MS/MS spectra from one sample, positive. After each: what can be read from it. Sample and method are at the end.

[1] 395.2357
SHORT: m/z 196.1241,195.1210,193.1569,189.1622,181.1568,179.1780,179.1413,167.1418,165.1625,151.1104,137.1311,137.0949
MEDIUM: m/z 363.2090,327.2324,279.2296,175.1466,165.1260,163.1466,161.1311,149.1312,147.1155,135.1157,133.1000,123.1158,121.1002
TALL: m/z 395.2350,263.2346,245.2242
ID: Precursor loses CH4O to 363.2090. Small ions: 163.1466 C12H19+, 161.1311 C12H17+, 149.1312 C11H17+, 147.1155 C11H15+, 135.1157 C10H15+, 133.1000 C10H13+, 123.1158 C9H15+, 121.1002 C9H13+. RT 10.5 min.

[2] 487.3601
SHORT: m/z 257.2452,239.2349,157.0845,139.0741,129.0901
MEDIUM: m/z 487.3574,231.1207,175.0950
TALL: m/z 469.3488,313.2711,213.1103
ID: Best ion formula, uncertain: C27H51O7+. RT 10.5 min.

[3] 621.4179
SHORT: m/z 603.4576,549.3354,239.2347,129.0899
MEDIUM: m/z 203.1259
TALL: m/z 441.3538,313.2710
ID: Tentative formulas, best first: C32H61O11+ (88% of fragment height). Precursor loses C6H12O6 to 441.3538. RT 10.5 min.

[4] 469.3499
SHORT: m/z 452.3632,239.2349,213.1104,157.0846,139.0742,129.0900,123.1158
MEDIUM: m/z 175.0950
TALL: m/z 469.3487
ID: Best ion formula, uncertain: C27H49O6+. Another ion of the same compound would help confirm this. RT 10.4 min.

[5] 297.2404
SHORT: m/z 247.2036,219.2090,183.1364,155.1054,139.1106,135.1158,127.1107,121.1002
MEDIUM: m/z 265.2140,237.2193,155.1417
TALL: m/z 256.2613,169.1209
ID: C18H33O3+; most likely C18H32O3 as [M+H]+. No structure assigned. RT 10.4 min.

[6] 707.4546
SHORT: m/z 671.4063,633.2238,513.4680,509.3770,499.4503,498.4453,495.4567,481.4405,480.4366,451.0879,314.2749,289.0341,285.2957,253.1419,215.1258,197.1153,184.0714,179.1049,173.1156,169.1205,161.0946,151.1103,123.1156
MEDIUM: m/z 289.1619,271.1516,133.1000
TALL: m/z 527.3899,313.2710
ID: Best ion formula, uncertain: C36H67O13+. Another ion of the same compound would help confirm this. RT 10.4 min.

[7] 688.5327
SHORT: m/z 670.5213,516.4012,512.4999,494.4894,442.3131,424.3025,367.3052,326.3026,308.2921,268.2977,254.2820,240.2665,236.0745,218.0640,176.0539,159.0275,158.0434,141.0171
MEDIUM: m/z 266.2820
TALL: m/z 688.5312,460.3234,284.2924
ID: Tentatively alpha-glucuronyl ceramide, CCCCCCCCCCCCCCCC(O)C(COC1OC(C(=O)O)C(O)C(O)C1O)NC(=O)CCCCCCCCCCCCC or a related isomer (C38H73NO9, [M+H]+). RT 10.5 min.
Possible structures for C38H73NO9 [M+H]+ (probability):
- alpha-glucuronyl ceramide, CCCCCCCCCCCCCCCC(O)C(COC1OC(C(=O)O)C(O)C(O)C1O)NC(=O)CCCCCCCCCCCCC, p=69%
- CCCCCCCCCCCCCCCC(O)C(NC(=O)CCCCCCCCCCCCC)C(O)C1OC(C(=O)O)C(O)C(O)C1O, p=3%
- none of these, p=28%

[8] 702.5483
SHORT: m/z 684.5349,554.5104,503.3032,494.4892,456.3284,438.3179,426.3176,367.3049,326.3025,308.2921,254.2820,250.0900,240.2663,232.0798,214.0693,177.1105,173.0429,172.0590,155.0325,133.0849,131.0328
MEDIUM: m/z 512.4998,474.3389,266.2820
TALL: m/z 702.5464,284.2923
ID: Best ion formula, uncertain: C39H76NO9+. RT 10.5 min.

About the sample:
Listed for the study as a whole: Synechococcus, environmental samples
MS platform: Orbitrap Fusion
Study design: Interlaboratory comparison of LC-MS analysis of marine dissolved organic matter and algal extracts. Samples include an algal extract, a marine DOM sample and dilutions of the algal extract in the marine DOM matrix, measured in positive mode.
Preparation in this study: Solid-phase extraction (PPL) of marine DOM; LC-MS/MS in positive mode on an Orbitrap Fusion.
Material: algal extract
Method: positive mode MS2, Orbitrap Fusion
Project: DOM Interlab-LCMS 2021 - lab20
Accession: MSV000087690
